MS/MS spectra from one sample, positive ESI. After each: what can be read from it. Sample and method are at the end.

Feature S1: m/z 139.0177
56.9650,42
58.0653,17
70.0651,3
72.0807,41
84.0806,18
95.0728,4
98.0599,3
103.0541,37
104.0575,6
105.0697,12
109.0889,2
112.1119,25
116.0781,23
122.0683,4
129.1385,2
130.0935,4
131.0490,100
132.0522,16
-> Unknown. tR 3.4 min.

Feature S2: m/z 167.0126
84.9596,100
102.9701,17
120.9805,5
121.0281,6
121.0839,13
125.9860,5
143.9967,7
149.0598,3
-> Reads as inorganic or metal-containing ion. Estimated probability 0.80. tR 3.5 min.

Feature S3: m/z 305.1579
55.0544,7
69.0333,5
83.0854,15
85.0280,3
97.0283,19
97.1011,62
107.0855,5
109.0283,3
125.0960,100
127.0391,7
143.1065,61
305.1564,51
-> Precursor loses C6H10O5 to 143.1065, C6H12O6 to 125.0960. Low-mass fragments fit 143.1065 C8H15O2+, 127.0391 C6H7O3+, 125.0960 C8H13O+, 107.0855 C8H11+, 97.1011 C7H13+, 97.0283 C5H5O2+, 83.0854 C6H11+, 55.0544 C4H7+. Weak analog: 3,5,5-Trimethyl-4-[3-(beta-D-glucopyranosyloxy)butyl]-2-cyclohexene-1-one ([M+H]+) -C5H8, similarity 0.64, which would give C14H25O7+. tR 3.5 min.

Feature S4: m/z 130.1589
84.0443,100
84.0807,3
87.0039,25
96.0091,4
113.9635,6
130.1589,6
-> Composition C8H20N+; not identified further. Much of the strong signal is not assigned to this ion. tR 3.5 min.

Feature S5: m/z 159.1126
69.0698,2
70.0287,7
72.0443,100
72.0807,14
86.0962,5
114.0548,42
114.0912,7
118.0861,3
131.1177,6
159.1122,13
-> [M+H]+ of C7H14N2O2; best candidate, uncertain: N,N-dimethylmorpholine-4-carboxamide, CN(C)C(=O)N1CCOCC1. Likely class: Oxazinanes. Estimated probability 0.61. tR 3.5 min.
Peak formulas, by exact mass: 159.1122: C7H15N2O2+ precursor | 131.1177: C6H15N2O+ (CO lost) | 114.0912: C6H12NO+ (CH3NO lost) | 114.0548: C5H8NO2+ (C2H7N lost) | 86.0962: C5H12N+ (C2H3NO2 lost) | 72.0807: C4H10N+ (C3H5NO2 lost) | 72.0443: C3H6NO+ (C4H9NO lost) | 70.0287: C3H4NO+ (C4H11NO lost)
Candidates for C7H14N2O2 [M+H]+, with the chance of each: N,N-dimethylmorpholine-4-carboxamide, CN(C)C(=O)N1CCOCC1, p=0.61 | something else, p=0.39

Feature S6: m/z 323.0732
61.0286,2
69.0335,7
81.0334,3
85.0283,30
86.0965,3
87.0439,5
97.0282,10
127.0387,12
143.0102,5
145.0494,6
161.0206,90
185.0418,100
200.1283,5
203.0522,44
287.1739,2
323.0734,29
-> Tentatively Benzoic acid + 1O, O-Hex, O=C(O)c1ccccc1OC1OC(CO)C(O)C(O)C1O or a related isomer (C13H16O8, [M+Na]+). Likely class: Organooxygen compounds. Estimated probability 0.53. tR 3.5 min.
Peak formulas, by exact mass: 323.0734: C13H16NaO8+ precursor | 203.0522: C6H12NaO6+ | 185.0418: C6H10NaO5+ | 161.0206: C7H6NaO3+ | 145.0494: C6H9O4+ | 143.0102: C7H4NaO2+ | 127.0387: C6H7O3+ | 97.0282: C5H5O2+ | 87.0439: C4H7O2+ | 85.0283: C4H5O2+ | 69.0335: C4H5O+
Candidates for C13H16O8 [M+Na]+, with the chance of each: Benzoic acid + 1O, O-Hex, O=C(O)c1ccccc1OC1OC(CO)C(O)C(O)C1O, p=0.13 | glucosyl salicylate, O=C(OC1OC(CO)C(O)C(O)C1O)c1ccccc1O, p=0.06 | something else, p=0.81

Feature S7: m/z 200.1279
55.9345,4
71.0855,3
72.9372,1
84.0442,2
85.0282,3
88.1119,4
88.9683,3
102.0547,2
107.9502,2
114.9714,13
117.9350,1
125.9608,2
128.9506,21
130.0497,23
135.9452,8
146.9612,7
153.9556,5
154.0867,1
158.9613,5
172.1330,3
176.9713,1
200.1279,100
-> Ion formula probably C10H18NO3+. tR 3.7 min.

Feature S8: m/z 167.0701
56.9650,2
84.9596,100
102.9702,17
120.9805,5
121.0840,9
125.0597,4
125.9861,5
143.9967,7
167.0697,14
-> Composition C9H11O3+; not identified further. A better scan would help confirm this. Much of the strong signal is not assigned to this ion. tR 3.7 min.

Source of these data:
Species: Nicotiana benthamiana
Instrument: Q Exactive
Sample metadata: genotype: transient expression of PmSPS1 and CYP719A26
Title: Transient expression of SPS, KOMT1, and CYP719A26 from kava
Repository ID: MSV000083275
